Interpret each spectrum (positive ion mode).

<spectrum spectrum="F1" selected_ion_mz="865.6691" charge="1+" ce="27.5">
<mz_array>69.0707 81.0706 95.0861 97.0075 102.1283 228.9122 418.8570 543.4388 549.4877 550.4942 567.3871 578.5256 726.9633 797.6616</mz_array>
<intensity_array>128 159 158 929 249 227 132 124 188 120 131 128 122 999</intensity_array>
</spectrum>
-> Ion formula C53H94KO6+; adduct and structure open. This ion alone may not settle the call. Retention 1132 s.

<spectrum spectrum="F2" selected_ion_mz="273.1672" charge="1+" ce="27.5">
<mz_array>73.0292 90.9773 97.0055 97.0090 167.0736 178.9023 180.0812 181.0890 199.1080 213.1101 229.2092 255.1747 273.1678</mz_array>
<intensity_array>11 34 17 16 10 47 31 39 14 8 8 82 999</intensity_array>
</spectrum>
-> Ion formula C12H26NaO5+; adduct and structure open. This ion alone may not settle the call. Retention 1141 s.

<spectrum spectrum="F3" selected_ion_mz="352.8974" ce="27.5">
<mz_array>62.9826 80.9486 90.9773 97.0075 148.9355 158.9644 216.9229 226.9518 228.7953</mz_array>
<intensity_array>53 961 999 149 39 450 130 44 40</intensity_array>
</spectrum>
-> Reads as inorganic or metal-containing ion. (p = 0.80). Retention 1125 s.

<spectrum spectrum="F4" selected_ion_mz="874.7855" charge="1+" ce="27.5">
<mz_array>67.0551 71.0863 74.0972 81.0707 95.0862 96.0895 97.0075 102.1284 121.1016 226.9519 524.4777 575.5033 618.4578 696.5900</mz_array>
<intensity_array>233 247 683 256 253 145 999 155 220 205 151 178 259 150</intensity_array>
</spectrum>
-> Ion formula probably C55H104NO6+. Retention 1139 s.

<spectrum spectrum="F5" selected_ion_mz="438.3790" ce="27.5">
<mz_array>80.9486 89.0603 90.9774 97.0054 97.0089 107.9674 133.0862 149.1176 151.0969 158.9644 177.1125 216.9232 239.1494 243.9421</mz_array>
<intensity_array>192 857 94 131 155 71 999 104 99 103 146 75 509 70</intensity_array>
<label>"" "" "" "" "" "" "" "C7H17O3+" "C6H15O4+" "" "" "" "C10H23O6+" ""</label>
</spectrum>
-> Ion C23H52NO6+, likely [M+NH4]+ of C23H48O6; structure open. Class: Organooxygen compounds. (p = 0.90). Retention 1122 s.
Ranked candidates for C23H48O6 [M+NH4]+: 2-[2-[2-[2-(2-tridecoxyethoxy)ethoxy]ethoxy]ethoxy]ethanol, CCCCCCCCCCCCCOCCOCCOCCOCCOCCO, p=30%; CCCCCCCCCCCC(C)OCCOCCOCCOCCOCCO (in silico), p=7%; none of these, p=63%

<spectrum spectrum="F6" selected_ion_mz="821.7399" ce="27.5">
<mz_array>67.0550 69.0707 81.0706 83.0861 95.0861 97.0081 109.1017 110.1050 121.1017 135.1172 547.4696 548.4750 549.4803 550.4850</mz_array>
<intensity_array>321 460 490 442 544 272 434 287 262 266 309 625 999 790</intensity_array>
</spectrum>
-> Low-mass fragments fit 135.1172 C10H15+, 121.1017 C9H13+, 109.1017 C8H13+, 95.0861 C7H11+, 83.0861 C6H11+, 81.0706 C6H9+, 69.0707 C5H9+, 67.0550 C5H7+. Retention 1127 s.

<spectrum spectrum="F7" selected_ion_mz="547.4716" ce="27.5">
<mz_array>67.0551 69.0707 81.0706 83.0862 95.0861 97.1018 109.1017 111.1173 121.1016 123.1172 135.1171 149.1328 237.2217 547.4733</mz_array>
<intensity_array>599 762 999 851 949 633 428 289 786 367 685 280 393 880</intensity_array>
<label>"C5H7+" "C5H9+" "C6H9+" "C6H11+" "C7H11+" "C7H13+" "C8H13+" "C8H15+" "C9H13+" "C9H15+" "C10H15+" "C11H17+" "C16H29O+" "precursor"</label>
</spectrum>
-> Ion formula probably C35H63O4+. Retention 1146 s.

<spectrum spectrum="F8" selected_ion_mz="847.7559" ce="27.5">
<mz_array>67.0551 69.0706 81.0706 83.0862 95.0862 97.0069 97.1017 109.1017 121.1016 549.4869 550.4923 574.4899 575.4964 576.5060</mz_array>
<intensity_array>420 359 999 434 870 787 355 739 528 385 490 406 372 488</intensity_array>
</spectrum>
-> Ion formula probably C53H100NO6+. Class: Glycerolipids. What was isolated is the M+1 isotope of that ion. (p = 0.85). Retention 1129 s.

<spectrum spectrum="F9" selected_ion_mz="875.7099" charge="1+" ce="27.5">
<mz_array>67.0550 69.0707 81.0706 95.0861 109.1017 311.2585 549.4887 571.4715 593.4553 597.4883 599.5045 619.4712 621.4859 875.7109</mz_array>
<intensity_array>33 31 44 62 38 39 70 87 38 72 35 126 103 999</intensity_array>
<label>"C5H7+" "C5H9+" "C6H9+" "C7H11+" "C8H13+" "C19H35O3+" "" "C35H64NaO4+" "C37H62NaO4+" "" "" "C39H64NaO4+" "C39H66NaO4+" "precursor"</label>
</spectrum>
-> Ion C55H96NaO6+, likely [M+Na]+ of C55H96O6; structure open. Class: Glycerolipids. A better scan would help confirm this. (p = 0.83). Retention 1137 s.

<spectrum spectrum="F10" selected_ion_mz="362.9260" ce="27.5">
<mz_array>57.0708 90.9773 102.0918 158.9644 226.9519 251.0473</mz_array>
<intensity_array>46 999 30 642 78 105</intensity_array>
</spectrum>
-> Likely salt cluster ion: C5H5O10Na6+. (p = 0.94). Retention 1142 s.

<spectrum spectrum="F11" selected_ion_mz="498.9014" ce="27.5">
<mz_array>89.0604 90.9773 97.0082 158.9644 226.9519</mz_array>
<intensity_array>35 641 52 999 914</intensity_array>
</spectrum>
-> Likely salt cluster ion: C7H3O10F6Na6+. (p = 0.96). Retention 1141 s.

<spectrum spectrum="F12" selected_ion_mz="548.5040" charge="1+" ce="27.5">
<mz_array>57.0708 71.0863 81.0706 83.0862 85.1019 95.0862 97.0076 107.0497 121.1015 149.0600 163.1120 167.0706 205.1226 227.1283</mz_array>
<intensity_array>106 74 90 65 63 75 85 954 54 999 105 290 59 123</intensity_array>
<label>"C4H9+" "C5H11+" "C6H9+" "C6H11+" "C6H13+" "C7H11+" "" "C7H7O+" "C9H13+" "C9H9O2+" "C11H15O+" "C9H11O3+" "C13H17O2+" ""</label>
</spectrum>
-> [M+NH4]+ of C35H62O3; probably Irganox 1076, CCCCCCCCCCCCCCCCCCOC(=O)CCc1cc(C(C)(C)C)c(O)c(C(C)(C)C)c1 or a near isomer. (p = 0.82). Retention 1142 s.
Ranked candidates for C35H62O3 [M+NH4]+: Irganox 1076, CCCCCCCCCCCCCCCCCCOC(=O)CCc1cc(C(C)(C)C)c(O)c(C(C)(C)C)c1, p=82%; none of these, p=18%

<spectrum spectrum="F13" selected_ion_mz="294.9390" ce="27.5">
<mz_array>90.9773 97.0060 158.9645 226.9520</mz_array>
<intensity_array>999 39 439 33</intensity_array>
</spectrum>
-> Reads as inorganic or metal-containing ion. (p = 0.80). Retention 1138 s.

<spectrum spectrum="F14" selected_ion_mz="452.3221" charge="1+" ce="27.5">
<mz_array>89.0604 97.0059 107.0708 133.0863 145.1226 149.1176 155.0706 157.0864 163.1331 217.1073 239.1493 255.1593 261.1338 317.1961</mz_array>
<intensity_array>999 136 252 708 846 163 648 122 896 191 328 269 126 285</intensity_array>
<label>"C4H9O2+" "" "C4H11O3+" "C6H13O3+" "C8H17O2+ (*CCOCCOCCCC)" "C7H17O3+" "C8H11O3+" "C8H13O3+" "C8H19O3+ (*OCCOCCOCCCC)" "C10H17O5+" "C10H23O6+" "" "" ""</label>
</spectrum>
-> Likely Bis[2-(2-butoxyethoxy)ethyl] hexandioate, CCCCOCCOCCOC(=O)CCCCC(=O)OCCOCCOCCCC (C22H42O8, [M+NH4]+). (p = 0.72). Retention 1130 s.
Ranked candidates for C22H42O8 [M+NH4]+: Bis[2-(2-butoxyethoxy)ethyl] hexandioate, CCCCOCCOCCOC(=O)CCCCC(=O)OCCOCCOCCCC, p=72%; none of these, p=28%

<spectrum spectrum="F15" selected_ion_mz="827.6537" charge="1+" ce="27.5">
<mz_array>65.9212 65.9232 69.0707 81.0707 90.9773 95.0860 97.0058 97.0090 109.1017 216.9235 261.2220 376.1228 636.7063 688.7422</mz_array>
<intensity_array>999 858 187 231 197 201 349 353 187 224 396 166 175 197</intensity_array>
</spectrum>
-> Ion formula C50H92KO6+; adduct and structure open. This ion alone may not settle the call. Much of the strong signal is not assigned to this ion. Retention 1136 s.

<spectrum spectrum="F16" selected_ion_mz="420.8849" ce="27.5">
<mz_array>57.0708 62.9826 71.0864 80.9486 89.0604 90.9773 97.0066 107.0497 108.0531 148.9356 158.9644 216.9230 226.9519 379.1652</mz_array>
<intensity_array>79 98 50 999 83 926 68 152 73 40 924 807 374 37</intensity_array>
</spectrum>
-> Reads as inorganic or metal-containing ion. (p = 0.80). Retention 1122 s.

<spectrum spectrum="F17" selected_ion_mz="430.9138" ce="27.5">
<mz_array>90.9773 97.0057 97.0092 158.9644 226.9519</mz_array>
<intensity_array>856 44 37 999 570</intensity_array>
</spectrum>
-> Likely salt cluster ion: C6H6O12Na7+. (p = 0.84). Retention 1124 s.

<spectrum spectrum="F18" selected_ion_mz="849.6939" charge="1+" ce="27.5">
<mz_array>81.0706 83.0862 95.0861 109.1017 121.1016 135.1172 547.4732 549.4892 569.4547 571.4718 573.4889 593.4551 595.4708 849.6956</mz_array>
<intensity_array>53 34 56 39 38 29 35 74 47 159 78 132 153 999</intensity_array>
<label>"C6H9+" "C6H11+" "C7H11+" "C8H13+" "C9H13+" "C10H15+" "" "" "C35H62NaO4+" "C35H64NaO4+" "" "C37H62NaO4+" "C37H64NaO4+" "precursor"</label>
</spectrum>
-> Ion formula probably C53H94NaO6+. Retention 1123 s.

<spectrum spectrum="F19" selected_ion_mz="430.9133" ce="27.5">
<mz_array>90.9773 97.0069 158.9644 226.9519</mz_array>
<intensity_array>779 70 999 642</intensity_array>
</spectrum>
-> Reads as inorganic or metal-containing ion. (p = 0.80). Retention 1146 s.

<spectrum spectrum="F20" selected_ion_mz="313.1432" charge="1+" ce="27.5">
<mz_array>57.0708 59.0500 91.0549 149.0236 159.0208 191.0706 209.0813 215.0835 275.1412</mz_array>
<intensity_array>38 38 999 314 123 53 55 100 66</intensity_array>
<label>"" "" "C7H7+" "C8H5O3+" "" "C11H11O3+" "C11H13O4+" "" ""</label>
</spectrum>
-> [M+H]+ of C19H20O4; probably Benzyl butyl phthalate, CCCCOC(=O)c1ccccc1C(=O)OCc1ccccc1 or a near isomer. Class: Benzene and substituted derivatives. (p = 0.83). Retention 1142 s.
Ranked candidates for C19H20O4 [M+H]+: Benzyl butyl phthalate, CCCCOC(=O)c1ccccc1C(=O)OCc1ccccc1, p=83%; none of these, p=17%

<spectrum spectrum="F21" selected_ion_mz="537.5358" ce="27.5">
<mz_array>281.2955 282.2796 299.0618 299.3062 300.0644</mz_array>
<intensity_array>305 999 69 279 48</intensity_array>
<label>"C18H37N2+" "C18H36NO+" "" "C18H39N2O+" ""</label>
</spectrum>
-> [M+H]+ of C34H68N2O2; probably N-[2-(hexadecanoylamino)ethyl]hexadecanamide, CCCCCCCCCCCCCCCC(=O)NCCNC(=O)CCCCCCCCCCCCCCC or a near isomer. Class: Fatty Acyls. (p = 0.73). Retention 1130 s.
Ranked candidates for C34H68N2O2 [M+H]+: N-[2-(hexadecanoylamino)ethyl]hexadecanamide, CCCCCCCCCCCCCCCC(=O)NCCNC(=O)CCCCCCCCCCCCCCC, p=73%; 2-hexyl-N-[2-(2-hexyldecanoylamino)ethyl]decanamide, CCCCCCCCC(CCCCCC)C(=O)NCCNC(=O)C(CCCCCC)CCCCCCCC, p=4%; none of these, p=23%

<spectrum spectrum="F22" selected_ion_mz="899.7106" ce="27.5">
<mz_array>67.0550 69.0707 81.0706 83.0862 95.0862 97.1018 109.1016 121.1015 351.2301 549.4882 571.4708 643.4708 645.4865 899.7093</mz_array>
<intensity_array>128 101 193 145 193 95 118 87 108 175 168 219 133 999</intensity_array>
<label>"C5H7+" "C5H9+" "C6H9+" "C6H11+" "C7H11+" "C7H13+" "C8H13+" "C9H13+" "C22H32NaO2+" "" "C35H64NaO4+" "C41H64NaO4+" "C41H66NaO4+" "precursor"</label>
</spectrum>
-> Ion formula probably C57H96NaO6+. Retention 1138 s.

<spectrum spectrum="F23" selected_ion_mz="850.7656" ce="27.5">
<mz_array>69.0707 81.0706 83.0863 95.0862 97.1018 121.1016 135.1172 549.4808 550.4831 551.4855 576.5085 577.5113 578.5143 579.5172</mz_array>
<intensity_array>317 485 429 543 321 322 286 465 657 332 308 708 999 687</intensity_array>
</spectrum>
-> Low-mass fragments fit 135.1172 C10H15+, 121.1016 C9H13+, 97.1018 C7H13+, 95.0862 C7H11+, 83.0863 C6H11+, 81.0706 C6H9+, 69.0707 C5H9+. Retention 1143 s.

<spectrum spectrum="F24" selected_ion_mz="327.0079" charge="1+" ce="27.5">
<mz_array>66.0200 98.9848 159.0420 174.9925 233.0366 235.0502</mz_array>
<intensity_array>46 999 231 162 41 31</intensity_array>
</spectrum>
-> Ion formula probably C9H19Cl3O4P+. Retention 1142 s.

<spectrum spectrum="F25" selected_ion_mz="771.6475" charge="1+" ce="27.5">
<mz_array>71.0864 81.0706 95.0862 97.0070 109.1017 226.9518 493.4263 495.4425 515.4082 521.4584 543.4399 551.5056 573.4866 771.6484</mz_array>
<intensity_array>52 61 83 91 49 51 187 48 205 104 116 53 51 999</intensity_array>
<label>"C5H11+" "C6H9+" "C7H11+" "" "C8H13+" "" "" "" "C31H56NaO4+" "" "C33H60NaO4+" "" "C35H66NaO4+" "precursor"</label>
</spectrum>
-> Ion C47H88NaO6+, likely [M+Na]+ of C47H88O6; structure open. Class: Glycerolipids. (p = 0.90). Retention 1127 s.

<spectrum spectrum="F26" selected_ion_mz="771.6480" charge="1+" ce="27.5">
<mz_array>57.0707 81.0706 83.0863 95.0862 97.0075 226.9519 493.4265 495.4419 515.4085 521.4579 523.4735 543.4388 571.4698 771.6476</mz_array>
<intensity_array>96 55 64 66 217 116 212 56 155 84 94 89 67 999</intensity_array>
<label>"C4H9+" "C6H9+" "C6H11+" "C7H11+" "" "" "" "" "C31H56NaO4+" "" "" "" "" "precursor"</label>
</spectrum>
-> Ion formula C47H88NaO6+; adduct and structure open. Class: Glycerolipids. (p = 0.95). Retention 1138 s.

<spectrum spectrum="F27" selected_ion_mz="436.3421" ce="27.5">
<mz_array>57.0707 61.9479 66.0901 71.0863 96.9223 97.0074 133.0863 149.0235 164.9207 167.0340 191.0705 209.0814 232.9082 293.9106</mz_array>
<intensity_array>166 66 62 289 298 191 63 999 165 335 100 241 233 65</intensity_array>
<label>"C4H9+" "" "" "C5H11+" "" "" "" "C8H5O3+" "" "C8H7O4+" "C11H11O3+" "C11H13O4+" "" ""</label>
</spectrum>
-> [M+NH4]+ of C26H42O4; a weak lead is Diisononyl phthalate, CC(C)CCCCCCOC(=O)c1ccccc1C(=O)OCCCCCCC(C)C or something close to it. Class: Benzene and substituted derivatives. (p = 0.57). Retention 1124 s.
Ranked candidates for C26H42O4 [M+NH4]+: Diisononyl phthalate, CC(C)CCCCCCOC(=O)c1ccccc1C(=O)OCCCCCCC(C)C, p=33%; Dinonyl phthalate, CCCCCCCCCOC(=O)c1ccccc1C(=O)OCCCCCCCCC, p=4%; CCCCCCCCCCOC(=O)c1ccccc1C(=O)OC(C)CCCC(C)C, p=3%; none of these, p=60%

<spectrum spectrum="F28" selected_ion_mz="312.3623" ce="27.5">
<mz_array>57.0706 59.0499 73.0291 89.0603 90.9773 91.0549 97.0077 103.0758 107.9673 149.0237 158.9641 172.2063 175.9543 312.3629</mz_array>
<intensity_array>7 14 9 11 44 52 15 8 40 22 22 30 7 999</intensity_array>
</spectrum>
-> Ion formula probably C21H46N+. This spectrum alone may not be enough to confirm it. Retention 1141 s.

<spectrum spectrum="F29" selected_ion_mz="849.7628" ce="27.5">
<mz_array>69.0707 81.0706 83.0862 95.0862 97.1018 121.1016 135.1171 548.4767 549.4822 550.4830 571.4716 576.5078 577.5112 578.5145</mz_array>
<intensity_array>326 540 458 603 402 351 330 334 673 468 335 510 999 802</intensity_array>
<label>"C5H9+" "C6H9+" "C6H11+" "C7H11+" "C7H13+" "C9H13+" "C10H15+" "" "" "" "C32H63N2O6+" "" "C36H67NO4+•" ""</label>
</spectrum>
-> Ion formula probably C52H101N2O6+. This ion alone may not settle the call. (p = 0.89) The spectrum may be mixed. Retention 1140 s.

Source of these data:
Organism: Homo sapiens
Instrument: Thermo Q Exactive Orbitrap
Sample: extract: hexane phase; strain: TERT-hWA; time: day 12; material: Adipocyte spheroids; method: hexane phase; reversed phase C18; positive mode; treatment: adipogenic differentiation cocktail
Data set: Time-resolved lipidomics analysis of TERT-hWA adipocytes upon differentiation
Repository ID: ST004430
